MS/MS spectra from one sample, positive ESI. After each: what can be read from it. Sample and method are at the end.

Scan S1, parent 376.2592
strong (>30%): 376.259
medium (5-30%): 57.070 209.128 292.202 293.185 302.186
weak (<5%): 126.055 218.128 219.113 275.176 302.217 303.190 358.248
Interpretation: [M+H]+ of C21H33N3O3, probably CC(C)(C)C(=O)Nc1cc(NC(=O)C(C)(C)C)cc(NC(=O)C(C)(C)C)c1. Eluted at 5.4 min.
Candidates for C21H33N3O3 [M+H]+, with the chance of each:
- CC(C)(C)C(=O)Nc1cc(NC(=O)C(C)(C)C)cc(NC(=O)C(C)(C)C)c1: 0.74
- something else: 0.26
Annotated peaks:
- 57.070 C4H9+
- 126.055 C6H8NO2+
- 209.128 C11H17N2O2+
- 218.128 C12H16N3O+
- 219.113 C12H15N2O2+
- 275.176 C16H23N2O2+
- 292.202 C16H26N3O2+
- 293.185 C16H25N2O3+
- 302.186 C17H24N3O2+
- 358.248 C21H32N3O2+
- 376.259 precursor

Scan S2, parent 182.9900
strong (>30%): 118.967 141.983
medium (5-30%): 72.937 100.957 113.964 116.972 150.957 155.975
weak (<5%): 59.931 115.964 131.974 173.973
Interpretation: Reads as inorganic or metal-containing ion. Eluted at 5.4 min.

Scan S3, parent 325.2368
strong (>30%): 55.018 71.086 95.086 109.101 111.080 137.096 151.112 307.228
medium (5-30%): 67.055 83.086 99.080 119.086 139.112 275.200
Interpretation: A weak lead: FA 18:3;O2 methyl ester, C19H32O4, [M+H]+. Eluted at 5.5 min.
Annotated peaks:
- 55.018 C3H3O+
- 67.055 C5H7+
- 71.086 C5H11+
- 83.086 C6H11+
- 95.086 C7H11+
- 99.080 C6H11O+
- 109.101 C8H13+
- 111.080 C7H11O+
- 119.086 C9H11+
- 137.096 C9H13O+
- 139.112 C9H15O+
- 151.112 C10H15O+
- 275.200 C18H27O2+
- 307.228 C19H31O3+

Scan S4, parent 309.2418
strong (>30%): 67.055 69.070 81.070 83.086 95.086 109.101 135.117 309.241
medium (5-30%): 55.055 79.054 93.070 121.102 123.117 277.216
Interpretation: A weak lead: FA 18:3;O methyl ester, C19H32O3, [M+H]+. Eluted at 5.4 min.
Annotated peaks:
- 55.055 C4H7+
- 67.055 C5H7+
- 69.070 C5H9+
- 79.054 C6H7+
- 81.070 C6H9+
- 83.086 C6H11+
- 93.070 C7H9+
- 95.086 C7H11+
- 109.101 C8H13+
- 121.102 C9H13+
- 123.117 C9H15+
- 135.117 C10H15+
- 277.216 C18H29O2+
- 309.241 precursor

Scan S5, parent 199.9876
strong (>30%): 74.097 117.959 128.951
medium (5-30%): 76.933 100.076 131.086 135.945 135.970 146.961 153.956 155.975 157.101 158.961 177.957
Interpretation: Reads as inorganic or metal-containing ion. Eluted at 5.5 min.

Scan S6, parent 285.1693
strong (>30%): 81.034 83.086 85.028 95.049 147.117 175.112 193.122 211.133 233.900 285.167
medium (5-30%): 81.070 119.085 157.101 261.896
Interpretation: C15H25O5+; most likely C15H24O5 as [M+H]+. No structure assigned. Eluted at 5.5 min.
Candidates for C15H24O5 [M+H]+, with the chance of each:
- O=C(CCCCCCCc1ccco1)OCC(O)CO (in silico): 0.11
- CCC=CCC1C(=O)CCC1CC(=O)OCC(O)CO: 0.10
- something else: 0.79
Annotated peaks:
- 81.034 C5H5O+
- 81.070 C6H9+
- 83.086 C6H11+
- 85.028 C4H5O2+
- 95.049 C6H7O+
- 119.085 C9H11+
- 147.117 C11H15+
- 157.101 C12H13+
- 175.112 C12H15O+
- 193.122 C12H17O2+
- 211.133 C12H19O3+
- 285.167 precursor

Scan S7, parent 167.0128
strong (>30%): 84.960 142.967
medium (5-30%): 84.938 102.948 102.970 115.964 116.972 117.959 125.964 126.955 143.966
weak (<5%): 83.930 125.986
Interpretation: Reads as inorganic or metal-containing ion. Eluted at 5.4 min.

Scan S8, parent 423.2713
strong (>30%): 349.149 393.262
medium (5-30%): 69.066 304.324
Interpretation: Tentative composition C22H40NaO6+. Eluted at 5.4 min.
Candidates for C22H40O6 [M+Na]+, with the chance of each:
- methyl 8-[5-(2-acetyloxyoctyl)-1,3-dioxolan-4-yl]octanoate, CCCCCCC(CC1OCOC1CCCCCCCC(=O)OC)OC(C)=O: 0.07
- COCCCCCCC=CCCCCCCCC(=O)OCC(CO)OC(C)=O: 0.04
- CCCCCCCCCCCCOCC1OC2OC(C)(C)OC2C2OCOC12: 0.03
- something else: 0.86
Annotated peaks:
- 393.262 C21H38NaO5+

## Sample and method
Source: Mus musculus
MS platform: Q Exactive
Preparation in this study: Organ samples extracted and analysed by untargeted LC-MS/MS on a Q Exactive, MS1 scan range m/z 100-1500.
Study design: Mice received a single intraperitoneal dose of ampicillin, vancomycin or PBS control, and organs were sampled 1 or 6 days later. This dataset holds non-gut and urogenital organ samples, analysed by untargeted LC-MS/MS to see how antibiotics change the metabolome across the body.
Sex: female
Material: heart
Title: ABX 3D Mouse Plates 22-28
Keywords: 3DMouse
